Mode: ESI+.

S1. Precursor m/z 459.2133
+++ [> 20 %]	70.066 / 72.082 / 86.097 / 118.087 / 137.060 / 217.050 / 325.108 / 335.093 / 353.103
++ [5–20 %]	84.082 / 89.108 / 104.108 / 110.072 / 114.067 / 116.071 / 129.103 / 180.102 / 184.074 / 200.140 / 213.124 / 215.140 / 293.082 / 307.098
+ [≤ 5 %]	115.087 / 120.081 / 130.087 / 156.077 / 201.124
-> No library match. No confident formula. Fragments with one fitting formula: 118.087 C5H12NO2+, 116.071 C5H10NO2+, 114.067 C4H8N3O+, 110.072 C5H8N3+, 104.108 C5H14NO+, 89.108 C4H13N2+, 86.097 C5H12N+, 84.082 C5H10N+, 72.082 C4H10N+, 70.066 C4H8N+. Often a marker: 84.082 (lysine or pipecolate immonium), 70.066 (proline immonium); isomers are possible. Retention 9.9 min.

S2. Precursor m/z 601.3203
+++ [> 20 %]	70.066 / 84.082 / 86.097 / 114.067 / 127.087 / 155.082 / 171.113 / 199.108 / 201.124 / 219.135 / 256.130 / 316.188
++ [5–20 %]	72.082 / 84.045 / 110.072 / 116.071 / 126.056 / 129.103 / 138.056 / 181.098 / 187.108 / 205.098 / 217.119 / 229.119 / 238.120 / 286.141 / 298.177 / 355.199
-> Tentatively CCC(C)C(N)C(=O)NCC(=O)NC(CC(=O)O)C(=O)N1CCCC1C(=O)NC(C(=O)NC(C(=O)O)C(C)O)C(C)C or a related isomer (C26H44N6O10, [M+H]+). Likely class: Polypeptides. Retention 9.9 min.
Annotated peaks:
  316.188 C14H26N3O5+
  298.177 C14H24N3O4+
  286.141 C12H20N3O5+
  256.130 C11H18N3O4+
  238.120 C11H16N3O3+
  229.119 C10H17N2O4+
  219.135 C9H19N2O4+
  205.098 C11H13N2O2+
  201.124 C9H17N2O3+
  199.108 C9H15N2O3+
  187.108 C8H15N2O3+
  181.098 C9H13N2O2+
  171.113 C8H15N2O2+
  155.082 C7H11N2O2+
  138.056 C7H8NO2+
  129.103 C6H13N2O+
  127.087 C6H11N2O+
  126.056 C6H8NO2+
  116.071 C5H10NO2+
  114.067 C4H8N3O+
  110.072 C5H8N3+
  86.097 C5H12N+
  84.082 C5H10N+
  84.045 C4H6NO+
  72.082 C4H10N+
  70.066 C4H8N+

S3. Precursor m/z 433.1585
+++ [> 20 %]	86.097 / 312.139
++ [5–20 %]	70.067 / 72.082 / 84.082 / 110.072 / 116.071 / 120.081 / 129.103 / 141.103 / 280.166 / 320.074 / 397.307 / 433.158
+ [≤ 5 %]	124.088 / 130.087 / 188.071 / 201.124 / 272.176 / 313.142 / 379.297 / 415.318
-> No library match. No confident formula. Fragments with one fitting formula: 120.081 C8H10N+, 116.071 C5H10NO2+, 110.072 C5H8N3+, 86.097 C5H12N+, 84.082 C5H10N+, 72.082 C4H10N+. Often a marker: 86.097 (leucine or isoleucine immonium); isomers are possible. Retention 9.9 min.

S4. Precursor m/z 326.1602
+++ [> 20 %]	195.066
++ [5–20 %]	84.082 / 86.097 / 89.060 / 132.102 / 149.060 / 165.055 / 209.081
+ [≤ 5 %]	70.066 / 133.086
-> Best ion formula, uncertain: C16H24NO6+. This scan alone may not settle the call. Retention 10.0 min.
Annotated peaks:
  209.081 C11H13O4+
  195.066 C10H11O4+
  165.055 C9H9O3+
  149.060 C9H9O2+
  133.086 C6H13O3+
  132.102 C6H14NO2+
  89.060 C4H9O2+
  86.097 C5H12N+
  84.082 C5H10N+
  70.066 C4H8N+

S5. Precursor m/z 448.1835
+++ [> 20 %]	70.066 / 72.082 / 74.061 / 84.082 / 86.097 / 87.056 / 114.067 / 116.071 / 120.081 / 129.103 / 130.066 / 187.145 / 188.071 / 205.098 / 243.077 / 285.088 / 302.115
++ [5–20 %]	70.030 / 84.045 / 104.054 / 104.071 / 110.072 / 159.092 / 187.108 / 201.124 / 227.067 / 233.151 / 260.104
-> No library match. Ranked ion formulas (unconfirmed): C20H26N5O7+ (score 0.24, explains 100%). Fragments with one fitting formula: 159.092 C10H11N2+, 130.066 C9H8N+, 120.081 C8H10N+, 116.071 C5H10NO2+, 114.067 C4H8N3O+, 110.072 C5H8N3+, 104.071 C4H10NO2+, 87.056 C3H7N2O+, 86.097 C5H12N+, 84.082 C5H10N+, 84.045 C4H6NO+, 74.061 C3H8NO+, 72.082 C4H10N+, 70.066 C4H8N+, 70.030 C3H4NO+. Often a marker: 159.092 (tryptophan immonium), 130.066 (indole methylene), 120.081 (phenylalanine immonium); isomers are possible. Retention 10.0 min.

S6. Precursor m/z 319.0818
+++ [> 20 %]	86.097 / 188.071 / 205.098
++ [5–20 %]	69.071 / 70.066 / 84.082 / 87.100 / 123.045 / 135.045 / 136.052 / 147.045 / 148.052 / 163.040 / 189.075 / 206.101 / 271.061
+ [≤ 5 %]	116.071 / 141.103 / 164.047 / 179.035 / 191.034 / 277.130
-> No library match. No confident formula. Fragments with one fitting formula: 86.097 C5H12N+, 84.082 C5H10N+, 70.066 C4H8N+, 69.071 C5H9+. Often a marker: 86.097 (leucine or isoleucine immonium); isomers are possible. Retention 10.0 min.

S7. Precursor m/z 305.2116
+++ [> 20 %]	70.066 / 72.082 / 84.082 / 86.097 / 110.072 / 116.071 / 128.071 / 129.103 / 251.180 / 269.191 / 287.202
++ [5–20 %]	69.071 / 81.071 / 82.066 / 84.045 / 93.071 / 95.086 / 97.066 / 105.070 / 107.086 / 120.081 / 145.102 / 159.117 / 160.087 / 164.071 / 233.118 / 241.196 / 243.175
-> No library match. No confident formula. Mass differences fit H2O to 287.202, 2 H2O to 269.191, 3 H2O to 251.180, CH2O2 + H2O to 241.196. Fragments with one fitting formula: 159.117 C12H15+, 145.102 C11H13+, 107.086 C8H11+, 105.070 C8H9+, 97.066 C6H9O+, 95.086 C7H11+, 93.071 C7H9+, 86.097 C5H12N+, 84.082 C5H10N+, 84.045 C4H6NO+, 82.066 C5H8N+, 81.071 C6H9+, 72.082 C4H10N+, 70.066 C4H8N+, 69.071 C5H9+. Often a marker: 86.097 (leucine or isoleucine immonium), 84.082 (lysine or pipecolate immonium), 70.066 (proline immonium); isomers are possible. Retention 10.0 min.

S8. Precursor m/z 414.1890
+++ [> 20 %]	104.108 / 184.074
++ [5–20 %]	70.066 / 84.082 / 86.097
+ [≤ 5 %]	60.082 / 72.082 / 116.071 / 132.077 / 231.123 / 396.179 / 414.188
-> A weak lead: LPC 8:1;O2, C16H32NO9P, [M+H]+. Retention 10.0 min.
Annotated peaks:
  414.188 C16H33NO9P+ (precursor)
  396.179 C16H31NO8P+ loss of H2O
  184.074 C5H15NO4P+
  116.071 C5H10NO2+
  104.108 C5H14NO+
  86.097 C5H12N+
  84.082 C5H10N+
  70.066 C4H8N+

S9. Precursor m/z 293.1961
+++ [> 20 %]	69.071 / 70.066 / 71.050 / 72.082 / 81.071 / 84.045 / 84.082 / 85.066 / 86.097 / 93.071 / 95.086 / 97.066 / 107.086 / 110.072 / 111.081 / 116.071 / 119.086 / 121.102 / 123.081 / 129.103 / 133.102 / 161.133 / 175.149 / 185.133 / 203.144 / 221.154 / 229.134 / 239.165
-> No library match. No confident formula. Mass differences fit 3 H2O to 239.165. Fragments with one fitting formula: 116.071 C5H10NO2+, 111.081 C7H11O+, 107.086 C8H11+, 97.066 C6H9O+, 95.086 C7H11+, 93.071 C7H9+, 86.097 C5H12N+, 85.066 C5H9O+, 84.082 C5H10N+, 84.045 C4H6NO+, 81.071 C6H9+, 72.082 C4H10N+, 71.050 C4H7O+, 70.066 C4H8N+, 69.071 C5H9+. Often a marker: 86.097 (leucine or isoleucine immonium), 84.082 (lysine or pipecolate immonium), 84.045 (glutamate or glutamine fragment); isomers are possible. Retention 10.0 min.

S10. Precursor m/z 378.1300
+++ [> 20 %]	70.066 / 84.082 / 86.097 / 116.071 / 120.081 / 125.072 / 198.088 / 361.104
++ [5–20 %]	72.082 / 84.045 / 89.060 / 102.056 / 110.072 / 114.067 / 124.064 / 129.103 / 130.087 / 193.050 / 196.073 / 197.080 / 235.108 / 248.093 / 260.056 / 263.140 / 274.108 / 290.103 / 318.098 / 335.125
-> Best ion formula, uncertain: C17H20N3O7+. Retention 10.0 min.
Annotated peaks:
  361.104 C17H17N2O7+ loss of NH3
  335.125 C16H19N2O6+ loss of HNCO
  318.098 C16H16NO6+ loss of CH4N2O
  290.103 C15H16NO5+ loss of C2H4N2O2
  274.108 C15H16NO4+
  263.140 C14H19N2O3+
  260.056 C13H10NO5+
  248.093 C13H14NO4+
  235.108 C12H15N2O3+
  198.088 C8H12N3O3+
  196.073 C8H10N3O3+
  193.050 C10H9O4+
  130.087 C6H12NO2+
  129.103 C6H13N2O+
  125.072 C6H9N2O+
  120.081 C8H10N+
  116.071 C5H10NO2+
  114.067 C4H8N3O+
  110.072 C5H8N3+
  102.056 C4H8NO2+
  89.060 C4H9O2+
  86.097 C5H12N+
  84.082 C5H10N+
  84.045 C4H6NO+
  72.082 C4H10N+
  70.066 C4H8N+

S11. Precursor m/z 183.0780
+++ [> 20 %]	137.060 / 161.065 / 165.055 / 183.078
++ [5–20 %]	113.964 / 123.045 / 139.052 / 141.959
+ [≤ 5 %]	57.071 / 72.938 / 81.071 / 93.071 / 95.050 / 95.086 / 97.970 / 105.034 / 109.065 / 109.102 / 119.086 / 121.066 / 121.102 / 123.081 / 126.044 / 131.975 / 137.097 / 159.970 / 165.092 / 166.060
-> Best ion formula, uncertain: C11H12NaO+. Another ion of the same compound would help confirm this. Much of the strong signal is not assigned to this ion. Retention 10.0 min.

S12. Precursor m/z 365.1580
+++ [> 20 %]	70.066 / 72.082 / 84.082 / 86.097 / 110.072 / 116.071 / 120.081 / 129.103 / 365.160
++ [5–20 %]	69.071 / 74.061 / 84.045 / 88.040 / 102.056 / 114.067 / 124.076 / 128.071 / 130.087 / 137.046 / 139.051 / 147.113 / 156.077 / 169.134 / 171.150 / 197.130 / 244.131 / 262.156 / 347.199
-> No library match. Ranked ion formulas (unconfirmed): C15H21N6O5+ (score 0.32, explains 100%). Fragments with one fitting formula: 156.077 C6H10N3O2+, 147.113 C6H15N2O2+, 139.051 C6H7N2O2+, 120.081 C8H10N+, 116.071 C5H10NO2+, 114.067 C4H8N3O+, 110.072 C5H8N3+, 102.056 C4H8NO2+, 88.040 C3H6NO2+, 86.097 C5H12N+, 84.082 C5H10N+, 84.045 C4H6NO+, 74.061 C3H8NO+, 72.082 C4H10N+, 70.066 C4H8N+, 69.071 C5H9+. Often a marker: 120.081 (phenylalanine immonium), 110.072 (histidine immonium), 86.097 (leucine or isoleucine immonium); isomers are possible. Retention 10.0 min.

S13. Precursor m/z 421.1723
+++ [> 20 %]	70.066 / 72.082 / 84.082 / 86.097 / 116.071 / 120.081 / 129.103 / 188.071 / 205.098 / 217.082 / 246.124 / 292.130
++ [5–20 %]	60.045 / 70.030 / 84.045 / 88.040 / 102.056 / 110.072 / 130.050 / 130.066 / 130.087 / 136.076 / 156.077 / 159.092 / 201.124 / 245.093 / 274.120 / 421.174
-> Tentatively NC(CCC(=O)O)C(=O)NC(CO)C(=O)NC(Cc1c[nH]c2ccccc12)C(=O)O or a related isomer (C19H24N4O7, [M+H]+). Retention 10.0 min.
Annotated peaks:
  421.174 C19H25N4O7+ (precursor)
  292.130 C14H18N3O4+
  274.120 C14H16N3O3+
  246.124 C13H16N3O2+
  245.093 C13H13N2O3+
  217.082 C8H13N2O5+
  205.098 C11H13N2O2+
  201.124 C9H17N2O3+
  188.071 C11H10NO2+
  159.092 C10H11N2+
  156.077 C6H10N3O2+
  136.076 C8H10NO+
  130.087 C6H12NO2+
  130.066 C9H8N+
  130.050 C5H8NO3+
  129.103 C6H13N2O+
  120.081 C8H10N+
  116.071 C5H10NO2+
  110.072 C5H8N3+
  102.056 C4H8NO2+
  88.040 C3H6NO2+
  86.097 C5H12N+
  84.082 C5H10N+
  84.045 C4H6NO+
  72.082 C4H10N+
  70.066 C4H8N+
  70.030 C3H4NO+
  60.045 C2H6NO+

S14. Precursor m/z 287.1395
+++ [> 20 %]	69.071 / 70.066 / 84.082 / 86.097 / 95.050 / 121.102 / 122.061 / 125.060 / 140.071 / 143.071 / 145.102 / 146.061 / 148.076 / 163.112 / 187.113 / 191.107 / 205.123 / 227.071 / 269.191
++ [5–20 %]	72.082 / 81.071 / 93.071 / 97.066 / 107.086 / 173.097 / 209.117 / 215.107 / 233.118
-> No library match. Ranked ion formulas (unconfirmed): C16H19N2O3+ (score 0.76, explains 96%). If right, neutral C16H18N2O3, [M+H]+. Under C16H19N2O3+: fragments: 233.118 C14H17O3+, 227.071 C14H11O3+, 215.107 C14H15O2+, 209.117 C12H17O3+, 205.123 C13H17O2+, 191.107 C12H15O2+, 187.113 C13H15O+, 173.097 C12H13O+, 163.112 C11H15O+, 148.076 C9H10NO+, 146.061 C9H8NO+, 145.102 C11H13+, 143.071 C7H11O3+, 140.071 C7H10NO2+, 125.060 C7H9O2+, 122.061 C7H8NO+, 121.102 C9H13+, 107.086 C8H11+, 97.066 C6H9O+, 95.050 C6H7O+, 93.071 C7H9+, 86.097 C5H12N+, 84.082 C5H10N+, 81.071 C6H9+, 72.082 C4H10N+, 70.066 C4H8N+, 69.071 C5H9+. Retention 10.0 min.

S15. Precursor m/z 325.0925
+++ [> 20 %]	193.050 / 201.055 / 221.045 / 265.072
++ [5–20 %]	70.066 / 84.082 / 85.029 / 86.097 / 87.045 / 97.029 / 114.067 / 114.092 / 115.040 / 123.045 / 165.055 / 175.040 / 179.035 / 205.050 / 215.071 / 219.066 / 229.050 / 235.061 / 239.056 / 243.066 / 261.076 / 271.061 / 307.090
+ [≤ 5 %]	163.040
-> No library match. No confident formula. Mass differences fit 3 H2O to 271.061, C2H4O2 to 265.072, C5H8O4 to 193.050. Fragments with one fitting formula: 115.040 C5H7O3+, 114.092 C6H12NO+, 114.067 C4H8N3O+, 97.029 C5H5O2+, 87.045 C4H7O2+, 86.097 C5H12N+, 85.029 C4H5O2+, 84.082 C5H10N+, 70.066 C4H8N+. Retention 10.0 min.

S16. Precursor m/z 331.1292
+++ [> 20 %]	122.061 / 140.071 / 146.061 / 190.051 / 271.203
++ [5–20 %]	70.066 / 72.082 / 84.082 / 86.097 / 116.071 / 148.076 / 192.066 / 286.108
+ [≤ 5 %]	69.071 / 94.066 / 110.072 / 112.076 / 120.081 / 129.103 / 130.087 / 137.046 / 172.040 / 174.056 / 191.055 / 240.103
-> Best ion formula, uncertain: C17H19N2O5+. Retention 10.1 min.
Annotated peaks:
  286.108 C16H16NO4+ loss of CH3NO
  192.066 C10H10NO3+
  190.051 C10H8NO3+
  148.076 C9H10NO+
  146.061 C9H8NO+
  140.071 C7H10NO2+
  129.103 C6H13N2O+
  122.061 C7H8NO+
  116.071 C5H10NO2+
  94.066 C6H8N+
  86.097 C5H12N+
  84.082 C5H10N+
  72.082 C4H10N+
  70.066 C4H8N+

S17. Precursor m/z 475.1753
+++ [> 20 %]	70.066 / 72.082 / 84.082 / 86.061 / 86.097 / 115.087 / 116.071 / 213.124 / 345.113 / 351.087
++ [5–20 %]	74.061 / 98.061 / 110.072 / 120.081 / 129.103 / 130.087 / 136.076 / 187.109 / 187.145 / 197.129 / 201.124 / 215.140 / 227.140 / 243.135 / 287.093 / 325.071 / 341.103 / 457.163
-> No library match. Ranked ion formulas (unconfirmed): C20H31N2O9S+ (score 0.21, explains 97%). Fragments with one fitting formula: 120.081 C8H10N+, 116.071 C5H10NO2+, 115.087 C5H11N2O+, 98.061 C5H8NO+, 86.097 C5H12N+, 86.061 C4H8NO+, 84.082 C5H10N+, 74.061 C3H8NO+, 72.082 C4H10N+, 70.066 C4H8N+. Often a marker: 86.097 (leucine or isoleucine immonium), 84.082 (lysine or pipecolate immonium), 70.066 (proline immonium); isomers are possible. Retention 10.1 min.

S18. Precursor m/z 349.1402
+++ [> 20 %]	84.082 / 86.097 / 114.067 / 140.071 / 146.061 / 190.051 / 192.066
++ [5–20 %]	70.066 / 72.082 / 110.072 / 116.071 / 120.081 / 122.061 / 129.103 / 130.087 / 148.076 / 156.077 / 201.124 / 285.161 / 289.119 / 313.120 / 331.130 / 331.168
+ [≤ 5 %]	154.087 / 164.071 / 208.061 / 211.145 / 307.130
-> Likely formula C17H20N2O6 ([M+H]+, ion C17H21N2O6+). Retention 10.1 min.
Annotated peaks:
  331.130 C17H19N2O5+ loss of H2O
  313.120 C17H17N2O4+ loss of 2 H2O
  307.130 C15H19N2O5+ loss of C2H2O
  289.119 C15H17N2O4+ loss of C2H4O2
  208.061 C10H10NO4+
  201.124 C9H17N2O3+
  192.066 C10H10NO3+
  190.051 C10H8NO3+
  164.071 C9H10NO2+
  154.087 C8H12NO2+
  148.076 C9H10NO+
  146.061 C9H8NO+
  140.071 C7H10NO2+
  130.087 C6H12NO2+
  129.103 C6H13N2O+
  122.061 C7H8NO+
  120.081 C8H10N+
  86.097 C5H12N+
  84.082 C5H10N+
  72.082 C4H10N+
  70.066 C4H8N+

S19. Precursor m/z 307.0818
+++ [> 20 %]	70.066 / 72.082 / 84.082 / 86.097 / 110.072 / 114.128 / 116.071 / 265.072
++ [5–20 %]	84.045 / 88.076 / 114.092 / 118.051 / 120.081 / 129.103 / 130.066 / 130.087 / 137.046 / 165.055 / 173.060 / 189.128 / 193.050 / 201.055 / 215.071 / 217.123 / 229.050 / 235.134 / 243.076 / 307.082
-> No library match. No confident formula. Mass differences fit C2H2O to 265.072. Fragments with one fitting formula: 130.066 C9H8N+, 120.081 C8H10N+, 118.051 C4H8NO3+, 116.071 C5H10NO2+, 114.092 C6H12NO+, 110.072 C5H8N3+, 88.076 C4H10NO+, 86.097 C5H12N+, 84.082 C5H10N+, 84.045 C4H6NO+, 72.082 C4H10N+, 70.066 C4H8N+. Often a marker: 120.081 (phenylalanine immonium), 110.072 (histidine immonium), 86.097 (leucine or isoleucine immonium); isomers are possible. Retention 10.1 min.

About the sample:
Organism or sample type: Mus musculus
Acquired on: Q-Exactive
Study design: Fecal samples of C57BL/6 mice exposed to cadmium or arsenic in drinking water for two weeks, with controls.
Sample: strain: C57BL/6; time: 2 weeks exposure; material: feces; medium: drinking water; method: nanoLC Q-Exactive positive DDA
Title: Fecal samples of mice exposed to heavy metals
